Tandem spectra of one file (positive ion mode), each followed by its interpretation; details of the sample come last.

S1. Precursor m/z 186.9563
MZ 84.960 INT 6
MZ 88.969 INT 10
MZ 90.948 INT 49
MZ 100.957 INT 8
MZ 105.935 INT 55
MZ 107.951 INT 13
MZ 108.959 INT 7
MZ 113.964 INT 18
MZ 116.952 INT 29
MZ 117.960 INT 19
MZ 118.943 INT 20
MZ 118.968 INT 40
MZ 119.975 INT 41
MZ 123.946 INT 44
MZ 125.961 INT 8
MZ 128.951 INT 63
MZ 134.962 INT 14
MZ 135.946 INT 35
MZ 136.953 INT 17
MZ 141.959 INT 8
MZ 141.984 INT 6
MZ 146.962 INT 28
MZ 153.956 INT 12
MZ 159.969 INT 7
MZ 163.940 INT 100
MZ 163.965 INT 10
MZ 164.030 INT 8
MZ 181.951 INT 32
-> Reads as inorganic or metal-containing ion. RT 13.3 min.

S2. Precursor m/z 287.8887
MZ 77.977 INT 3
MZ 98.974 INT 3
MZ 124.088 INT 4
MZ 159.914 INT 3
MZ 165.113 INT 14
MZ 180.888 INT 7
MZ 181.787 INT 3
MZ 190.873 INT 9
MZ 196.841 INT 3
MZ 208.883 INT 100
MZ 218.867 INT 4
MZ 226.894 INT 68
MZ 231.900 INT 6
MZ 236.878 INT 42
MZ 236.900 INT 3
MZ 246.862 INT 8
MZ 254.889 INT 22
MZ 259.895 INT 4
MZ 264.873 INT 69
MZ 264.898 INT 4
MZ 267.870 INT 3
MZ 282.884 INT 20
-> Reads as inorganic or metal-containing ion. RT 13.2 min.

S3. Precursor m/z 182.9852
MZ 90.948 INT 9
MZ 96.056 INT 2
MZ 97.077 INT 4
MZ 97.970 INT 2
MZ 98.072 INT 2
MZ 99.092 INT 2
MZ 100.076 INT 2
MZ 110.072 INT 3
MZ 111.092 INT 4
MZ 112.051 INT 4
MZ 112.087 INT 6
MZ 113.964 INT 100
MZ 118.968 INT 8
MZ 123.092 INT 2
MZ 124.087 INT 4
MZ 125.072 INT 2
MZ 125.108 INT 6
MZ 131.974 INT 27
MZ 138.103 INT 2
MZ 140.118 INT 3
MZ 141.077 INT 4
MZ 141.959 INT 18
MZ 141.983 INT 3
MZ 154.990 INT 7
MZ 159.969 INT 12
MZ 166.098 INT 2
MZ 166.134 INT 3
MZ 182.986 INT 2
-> Reads as inorganic or metal-containing ion. A better scan would help confirm this. RT 13.0 min.

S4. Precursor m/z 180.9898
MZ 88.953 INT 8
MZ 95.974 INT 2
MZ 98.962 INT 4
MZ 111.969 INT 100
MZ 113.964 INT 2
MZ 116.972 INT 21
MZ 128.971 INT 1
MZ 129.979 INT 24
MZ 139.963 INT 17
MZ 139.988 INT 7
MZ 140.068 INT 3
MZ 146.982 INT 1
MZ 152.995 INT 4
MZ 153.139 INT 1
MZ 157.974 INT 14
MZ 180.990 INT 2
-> Reads as inorganic or metal-containing ion. RT 13.3 min.

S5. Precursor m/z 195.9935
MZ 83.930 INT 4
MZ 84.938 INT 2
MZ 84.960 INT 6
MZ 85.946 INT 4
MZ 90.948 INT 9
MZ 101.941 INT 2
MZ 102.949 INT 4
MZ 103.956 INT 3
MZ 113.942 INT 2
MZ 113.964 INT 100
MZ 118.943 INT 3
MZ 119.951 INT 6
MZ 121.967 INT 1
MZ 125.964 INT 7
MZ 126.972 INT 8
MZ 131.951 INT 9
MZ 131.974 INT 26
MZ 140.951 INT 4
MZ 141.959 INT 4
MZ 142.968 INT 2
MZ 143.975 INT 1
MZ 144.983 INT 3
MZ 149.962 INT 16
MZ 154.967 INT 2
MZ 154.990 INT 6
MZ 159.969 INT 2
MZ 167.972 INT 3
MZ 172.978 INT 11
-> Reads as inorganic or metal-containing ion. RT 13.1 min.

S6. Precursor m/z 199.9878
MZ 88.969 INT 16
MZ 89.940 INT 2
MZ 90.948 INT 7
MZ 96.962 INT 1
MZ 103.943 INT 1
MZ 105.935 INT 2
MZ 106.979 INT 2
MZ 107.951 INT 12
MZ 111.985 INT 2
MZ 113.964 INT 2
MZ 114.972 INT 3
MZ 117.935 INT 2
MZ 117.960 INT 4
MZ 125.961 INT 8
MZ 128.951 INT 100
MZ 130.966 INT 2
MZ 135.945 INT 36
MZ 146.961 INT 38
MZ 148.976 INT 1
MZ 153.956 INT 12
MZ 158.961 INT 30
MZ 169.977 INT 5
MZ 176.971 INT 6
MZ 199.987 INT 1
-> Reads as inorganic or metal-containing ion. RT 13.2 min.

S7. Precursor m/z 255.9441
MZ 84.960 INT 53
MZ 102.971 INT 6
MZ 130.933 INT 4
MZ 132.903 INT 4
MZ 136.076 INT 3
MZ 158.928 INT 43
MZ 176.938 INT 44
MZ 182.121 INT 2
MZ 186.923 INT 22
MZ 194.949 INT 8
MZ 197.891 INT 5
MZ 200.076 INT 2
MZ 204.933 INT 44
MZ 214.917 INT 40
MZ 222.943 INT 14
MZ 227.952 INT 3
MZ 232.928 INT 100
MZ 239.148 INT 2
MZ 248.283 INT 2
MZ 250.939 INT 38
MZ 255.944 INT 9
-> Reads as inorganic or metal-containing ion. RT 13.2 min.

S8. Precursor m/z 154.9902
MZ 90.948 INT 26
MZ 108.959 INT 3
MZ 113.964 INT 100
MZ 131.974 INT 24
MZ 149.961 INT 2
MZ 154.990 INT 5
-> Reads as inorganic or metal-containing ion. RT 13.2 min.

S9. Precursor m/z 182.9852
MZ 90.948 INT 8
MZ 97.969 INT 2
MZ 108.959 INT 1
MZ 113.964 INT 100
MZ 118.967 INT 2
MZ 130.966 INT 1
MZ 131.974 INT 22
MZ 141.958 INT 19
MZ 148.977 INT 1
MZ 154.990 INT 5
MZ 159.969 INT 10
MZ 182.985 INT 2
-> Reads as inorganic or metal-containing ion. RT 13.1 min.

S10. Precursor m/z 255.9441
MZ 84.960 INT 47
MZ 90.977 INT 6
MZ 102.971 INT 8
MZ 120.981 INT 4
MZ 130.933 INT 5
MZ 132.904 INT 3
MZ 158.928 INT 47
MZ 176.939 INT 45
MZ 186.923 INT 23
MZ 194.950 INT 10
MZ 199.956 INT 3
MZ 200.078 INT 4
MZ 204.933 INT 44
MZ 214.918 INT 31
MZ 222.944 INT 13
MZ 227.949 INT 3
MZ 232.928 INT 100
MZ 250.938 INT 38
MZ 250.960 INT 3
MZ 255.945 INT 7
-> Reads as inorganic or metal-containing ion. RT 13.3 min.

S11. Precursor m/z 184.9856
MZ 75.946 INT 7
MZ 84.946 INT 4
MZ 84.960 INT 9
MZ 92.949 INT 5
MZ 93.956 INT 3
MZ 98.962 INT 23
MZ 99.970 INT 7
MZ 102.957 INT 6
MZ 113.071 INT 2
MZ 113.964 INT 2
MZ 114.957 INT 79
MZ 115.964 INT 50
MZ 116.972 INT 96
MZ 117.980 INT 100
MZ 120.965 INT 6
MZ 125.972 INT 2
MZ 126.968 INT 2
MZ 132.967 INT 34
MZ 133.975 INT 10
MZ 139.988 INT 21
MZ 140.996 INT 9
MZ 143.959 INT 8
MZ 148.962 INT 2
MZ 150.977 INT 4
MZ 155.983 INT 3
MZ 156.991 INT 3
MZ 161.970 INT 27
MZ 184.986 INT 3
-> Reads as inorganic or metal-containing ion. RT 13.1 min.

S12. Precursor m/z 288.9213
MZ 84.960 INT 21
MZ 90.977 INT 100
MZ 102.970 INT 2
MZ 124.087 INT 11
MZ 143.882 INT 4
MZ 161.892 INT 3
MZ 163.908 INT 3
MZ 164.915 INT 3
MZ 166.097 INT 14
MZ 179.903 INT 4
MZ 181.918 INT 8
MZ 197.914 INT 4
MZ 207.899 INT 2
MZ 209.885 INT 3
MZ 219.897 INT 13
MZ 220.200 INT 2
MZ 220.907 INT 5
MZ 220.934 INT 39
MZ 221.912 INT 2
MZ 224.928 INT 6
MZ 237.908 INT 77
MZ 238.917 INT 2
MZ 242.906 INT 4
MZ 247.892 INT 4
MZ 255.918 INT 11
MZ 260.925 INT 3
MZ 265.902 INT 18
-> Reads as inorganic or metal-containing ion. RT 13.3 min.

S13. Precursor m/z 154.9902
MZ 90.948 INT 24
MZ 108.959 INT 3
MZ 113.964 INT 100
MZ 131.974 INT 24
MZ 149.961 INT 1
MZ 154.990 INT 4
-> Reads as inorganic or metal-containing ion. RT 13.3 min.

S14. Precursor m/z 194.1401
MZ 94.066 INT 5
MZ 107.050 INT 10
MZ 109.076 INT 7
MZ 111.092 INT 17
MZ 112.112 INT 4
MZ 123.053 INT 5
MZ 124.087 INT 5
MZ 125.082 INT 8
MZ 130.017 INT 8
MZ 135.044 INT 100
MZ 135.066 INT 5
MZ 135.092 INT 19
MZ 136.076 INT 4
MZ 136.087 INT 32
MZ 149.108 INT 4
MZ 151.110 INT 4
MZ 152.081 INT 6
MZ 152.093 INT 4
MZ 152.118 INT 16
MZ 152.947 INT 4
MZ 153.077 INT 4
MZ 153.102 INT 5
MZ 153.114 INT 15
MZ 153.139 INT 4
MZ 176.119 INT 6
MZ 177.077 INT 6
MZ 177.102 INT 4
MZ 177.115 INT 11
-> Ion C9H16N5+, likely [M+H]+ of C9H15N5; structure open. RT 13.1 min.
Peak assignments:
- 153.114 C7H13N4+ (C2H3N lost)
- 152.118 C8H14N3+ (CH2N2 lost)
- 136.087 C7H10N3+ (C2H6N2 lost)
- 135.092 C8H11N2+ (CH5N3 lost)
- 135.066 C6H7N4+ (C3H9N lost)
- 125.082 C5H9N4+ (C4H7N lost)
- 124.087 C6H10N3+ (C3H6N2 lost)
- 111.092 C6H11N2+ (C3H5N3 lost)
- 109.076 C6H9N2+ (C3H7N3 lost)
- 94.066 C6H8N+

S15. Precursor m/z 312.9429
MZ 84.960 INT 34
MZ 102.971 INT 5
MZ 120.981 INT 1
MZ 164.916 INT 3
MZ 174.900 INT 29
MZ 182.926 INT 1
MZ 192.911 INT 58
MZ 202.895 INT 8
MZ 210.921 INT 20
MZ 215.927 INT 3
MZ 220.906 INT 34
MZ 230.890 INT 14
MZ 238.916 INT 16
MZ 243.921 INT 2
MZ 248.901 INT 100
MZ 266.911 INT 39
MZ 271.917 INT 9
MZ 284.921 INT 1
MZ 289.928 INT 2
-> Reads as inorganic or metal-containing ion. RT 13.2 min.

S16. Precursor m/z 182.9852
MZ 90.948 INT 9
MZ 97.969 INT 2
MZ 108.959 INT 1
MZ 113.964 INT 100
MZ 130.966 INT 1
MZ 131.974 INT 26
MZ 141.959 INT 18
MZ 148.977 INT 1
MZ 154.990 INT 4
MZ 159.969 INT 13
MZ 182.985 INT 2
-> Reads as inorganic or metal-containing ion. RT 13.3 min.

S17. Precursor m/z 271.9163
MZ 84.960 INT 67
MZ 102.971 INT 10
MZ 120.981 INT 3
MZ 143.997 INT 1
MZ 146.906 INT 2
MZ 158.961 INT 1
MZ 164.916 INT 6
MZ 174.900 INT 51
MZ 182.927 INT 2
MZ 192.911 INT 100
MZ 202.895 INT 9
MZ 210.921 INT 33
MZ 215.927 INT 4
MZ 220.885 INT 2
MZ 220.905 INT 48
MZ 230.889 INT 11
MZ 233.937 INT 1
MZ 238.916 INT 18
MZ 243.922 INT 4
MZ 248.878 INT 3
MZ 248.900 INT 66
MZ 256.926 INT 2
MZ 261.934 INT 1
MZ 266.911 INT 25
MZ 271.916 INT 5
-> Reads as inorganic or metal-containing ion. RT 13.2 min.

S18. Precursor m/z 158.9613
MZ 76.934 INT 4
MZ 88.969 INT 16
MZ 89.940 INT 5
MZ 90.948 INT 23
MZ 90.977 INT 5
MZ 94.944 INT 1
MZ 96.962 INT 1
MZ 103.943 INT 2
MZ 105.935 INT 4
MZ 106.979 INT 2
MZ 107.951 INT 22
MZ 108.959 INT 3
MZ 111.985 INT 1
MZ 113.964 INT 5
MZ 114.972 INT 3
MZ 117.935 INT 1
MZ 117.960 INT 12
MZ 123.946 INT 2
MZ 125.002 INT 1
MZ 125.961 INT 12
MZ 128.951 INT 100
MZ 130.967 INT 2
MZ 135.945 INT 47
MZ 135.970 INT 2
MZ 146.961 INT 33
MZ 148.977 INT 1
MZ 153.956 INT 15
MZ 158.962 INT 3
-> Reads as inorganic or metal-containing ion. RT 13.3 min.

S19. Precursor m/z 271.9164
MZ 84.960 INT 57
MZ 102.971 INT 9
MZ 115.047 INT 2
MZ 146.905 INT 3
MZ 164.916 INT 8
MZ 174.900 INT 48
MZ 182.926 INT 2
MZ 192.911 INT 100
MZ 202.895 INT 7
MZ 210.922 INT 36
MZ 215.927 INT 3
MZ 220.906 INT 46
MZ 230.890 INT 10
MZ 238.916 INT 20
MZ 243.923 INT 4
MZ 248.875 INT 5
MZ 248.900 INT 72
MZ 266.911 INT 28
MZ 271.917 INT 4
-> Reads as inorganic or metal-containing ion. RT 13.3 min.

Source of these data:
MS platform: Q Exactive
Study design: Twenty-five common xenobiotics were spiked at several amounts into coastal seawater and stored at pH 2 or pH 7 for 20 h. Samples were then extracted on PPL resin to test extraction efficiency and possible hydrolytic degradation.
Run type: standard
Material: 25 xenobiotic standards
Study: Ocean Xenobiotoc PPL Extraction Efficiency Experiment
Tags: DOM, Xenobiotics, PPL Solid Phase Extraction, Extraction Efficiency, Non-Targeted Screening
